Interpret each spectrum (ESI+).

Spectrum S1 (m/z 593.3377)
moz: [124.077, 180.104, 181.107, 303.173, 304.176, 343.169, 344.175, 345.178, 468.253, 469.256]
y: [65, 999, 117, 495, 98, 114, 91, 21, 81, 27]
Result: Tentatively Urobilinogen, CCC1=C(C)C(Cc2[nH]c(Cc3[nH]c(CC4NC(=O)C(C)=C4CC)c(C)c3CCC(=O)O)c(CCC(=O)O)c2C)NC1=O (C33H44N4O6, [M+H]+). Likely class: Tetrapyrroles and derivatives. Estimated probability 0.65. RT 5.4 min.
Structure candidates for C33H44N4O6 [M+H]+, most likely first: Urobilinogen, CCC1=C(C)C(Cc2[nH]c(Cc3[nH]c(CC4NC(=O)C(C)=C4CC)c(C)c3CCC(=O)O)c(CCC(=O)O)c2C)NC1=O 65% | CCC1=C(C)C(Cc2[nH]c(Cc3[nH]c(CC4NC(=O)C(CC)=C4C)c(C)c3CCC(=O)O)c(CCC(=O)O)c2C)NC1=O 6% | other 29%
Assigned peaks: 124.077 = C7H10NO+ | 180.104 = C10H14NO2+

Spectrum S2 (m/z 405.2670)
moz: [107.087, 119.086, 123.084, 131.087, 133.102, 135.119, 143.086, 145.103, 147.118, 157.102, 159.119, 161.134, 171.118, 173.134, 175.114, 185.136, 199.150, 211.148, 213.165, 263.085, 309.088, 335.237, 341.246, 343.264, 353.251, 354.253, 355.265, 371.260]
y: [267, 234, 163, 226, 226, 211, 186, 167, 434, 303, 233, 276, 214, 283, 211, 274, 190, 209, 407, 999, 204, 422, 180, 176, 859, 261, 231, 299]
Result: The ion is C24H37O5+. Likely class: Steroids and steroid derivatives. Estimated probability 0.91. RT 5.3 min.
Assigned peaks: 107.087 = C8H11+ | 119.086 = C9H11+ | 131.087 = C10H11+ | 133.102 = C10H13+ | 135.119 = C10H15+ | 143.086 = C11H11+ | 145.103 = C11H13+ | 147.118 = C11H15+ | 157.102 = C12H13+ | 159.119 = C12H15+ | 161.134 = C12H17+ | 171.118 = C13H15+ | 173.134 = C13H17+ | 175.114 = C12H15O+ | 199.150 = C15H19+ | 211.148 = C16H19+ (loss of C8H18O5) | 213.165 = C16H21+ (loss of C8H16O5) | 341.246 = C23H33O2+ (loss of CH2O2 + H2O) | 343.264 = C23H35O2+ (loss of CH2O3)

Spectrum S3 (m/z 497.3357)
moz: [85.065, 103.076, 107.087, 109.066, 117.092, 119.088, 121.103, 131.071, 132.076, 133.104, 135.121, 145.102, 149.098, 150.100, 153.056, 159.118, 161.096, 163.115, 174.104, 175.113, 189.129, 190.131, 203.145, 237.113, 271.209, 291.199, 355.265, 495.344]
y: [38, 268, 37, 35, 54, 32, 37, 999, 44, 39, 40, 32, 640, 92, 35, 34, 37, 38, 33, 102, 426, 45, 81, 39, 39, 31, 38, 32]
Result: C24H49O10+; most likely C24H48O10 as [M+H]+. No structure assigned. Another ion of the same compound would help confirm this. Estimated probability 0.71. RT 5.1 min.
Assigned peaks: 103.076 = C5H11O2+ | 117.092 = C6H13O2+ | 131.071 = C6H11O3+ | 149.098 = C10H13O+ | 175.113 = C12H15O+ | 189.129 = C13H17O+ | 203.145 = C14H19O+

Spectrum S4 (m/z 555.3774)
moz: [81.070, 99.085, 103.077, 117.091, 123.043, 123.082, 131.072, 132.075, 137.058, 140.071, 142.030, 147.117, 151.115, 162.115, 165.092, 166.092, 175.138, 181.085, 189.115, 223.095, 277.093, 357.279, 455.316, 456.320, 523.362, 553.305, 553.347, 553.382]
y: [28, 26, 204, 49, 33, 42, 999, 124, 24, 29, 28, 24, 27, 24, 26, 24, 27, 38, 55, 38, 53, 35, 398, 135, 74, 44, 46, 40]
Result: Ion formula probably C27H55O11+. Estimated probability 0.54. RT 5.4 min.
Structure candidates for C27H54O11 [M+H]+, most likely first: CC(O)COC(C)COC(C)COC(C)C(=O)OC(C)COC(C)COC(C)COC(C)COC(C)CO 10% | CC(O)COC(C)COC(C)COC(C)COC(C)COC(C)COC(C)COC(C)COCCC(=O)O 3% | other 87%
Assigned peaks: 103.077 = C5H11O2+ | 117.091 = C6H13O2+ | 123.082 = C8H11O+ | 131.072 = C6H11O3+ | 189.115 = C9H17O4+ | 277.093 = C11H17O8+

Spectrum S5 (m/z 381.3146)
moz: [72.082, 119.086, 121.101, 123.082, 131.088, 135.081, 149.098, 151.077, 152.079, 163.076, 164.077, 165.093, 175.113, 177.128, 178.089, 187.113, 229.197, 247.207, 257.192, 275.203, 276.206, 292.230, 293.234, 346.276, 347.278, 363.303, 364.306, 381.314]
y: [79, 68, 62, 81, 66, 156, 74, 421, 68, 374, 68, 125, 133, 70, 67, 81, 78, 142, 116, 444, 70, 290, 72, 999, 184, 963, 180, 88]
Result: Ion formula probably C22H41N2O3+. Estimated probability 0.55. RT 5.2 min.
Assigned peaks: 72.082 = C4H10N+ | 119.086 = C9H11+ | 121.101 = C9H13+ | 123.082 = C8H11O+ | 131.088 = C10H11+ | 135.081 = C9H11O+ | 149.098 = C10H13O+ | 151.077 = C9H11O2+ | 163.076 = C10H11O2+ | 165.093 = C10H13O2+ | 175.113 = C12H15O+ | 177.128 = C12H17O+ | 178.089 = C10H12NO2+ | 187.113 = C13H15O+ (loss of C9H26N2O2) | 247.207 = C17H27O+ (loss of C5H14N2O2) | 292.230 = C18H30NO2+ (loss of C4H11NO) | 346.276 = C22H36NO2+ (loss of H2O + NH3) | 363.303 = C22H39N2O2+ (loss of H2O) | 381.314 = precursor

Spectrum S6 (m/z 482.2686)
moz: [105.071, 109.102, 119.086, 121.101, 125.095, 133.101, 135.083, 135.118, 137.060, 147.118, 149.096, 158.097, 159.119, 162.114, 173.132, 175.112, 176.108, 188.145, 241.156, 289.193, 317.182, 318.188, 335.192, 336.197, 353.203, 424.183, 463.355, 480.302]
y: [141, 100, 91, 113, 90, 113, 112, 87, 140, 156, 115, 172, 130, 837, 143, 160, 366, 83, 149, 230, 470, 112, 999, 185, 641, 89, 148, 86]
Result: Tentative formulas, best first: C25H41NO6P+ (score 0.24, explains 96%). Low-mass fragments fit 109.102 C8H13+. RT 5.3 min.

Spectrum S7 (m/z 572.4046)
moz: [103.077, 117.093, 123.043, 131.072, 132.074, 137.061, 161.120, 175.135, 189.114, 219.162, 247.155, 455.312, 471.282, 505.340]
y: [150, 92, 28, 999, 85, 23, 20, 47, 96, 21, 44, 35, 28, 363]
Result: C27H58NO11+; most likely C27H54O11 as [M+NH4]+. No structure assigned. This scan alone may not settle the call. Estimated probability 0.85. RT 5.4 min.
Structure candidates for C27H54O11 [M+NH4]+, most likely first: CC(O)COC(C)COC(C)COC(C)COC(C)COC(C)COC(C)COC(C)COC(C)C(=O)O (in silico) 17% | CC(O)COC(C)COC(C)COC(C)C(=O)OC(C)COC(C)COC(C)COC(C)COC(C)CO 5% | CC(O)COC(C)COC(C)COC(C)COC(C)COC(C)COC(C)COC(C)COCCC(=O)O 3% | other 75%
Assigned peaks: 103.077 = C5H11O2+ | 117.093 = C6H13O2+ | 131.072 = C6H11O3+ | 175.135 = C9H19O3+ | 189.114 = C9H17O4+ | 247.155 = C12H23O5+ | 505.340 = C26H49O9+ (loss of CH9NO2)

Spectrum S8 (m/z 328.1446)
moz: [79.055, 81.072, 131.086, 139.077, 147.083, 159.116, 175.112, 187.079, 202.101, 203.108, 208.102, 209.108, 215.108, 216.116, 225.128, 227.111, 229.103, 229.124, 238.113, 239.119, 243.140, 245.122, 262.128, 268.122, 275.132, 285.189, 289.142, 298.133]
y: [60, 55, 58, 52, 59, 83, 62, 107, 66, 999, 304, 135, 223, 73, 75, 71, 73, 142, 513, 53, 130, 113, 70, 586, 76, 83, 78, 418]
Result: Likely calcium adduct ion: CaC14H26NO5+. Estimated probability 0.55. RT 5.2 min.

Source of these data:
Sample origin: Mus musculus
Instrument: maXis
Preparation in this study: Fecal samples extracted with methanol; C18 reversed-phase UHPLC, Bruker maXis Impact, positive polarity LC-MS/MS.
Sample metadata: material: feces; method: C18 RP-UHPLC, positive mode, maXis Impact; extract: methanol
Project: SEED Mouse Fecal
Tags: mouse, fecal, SEED
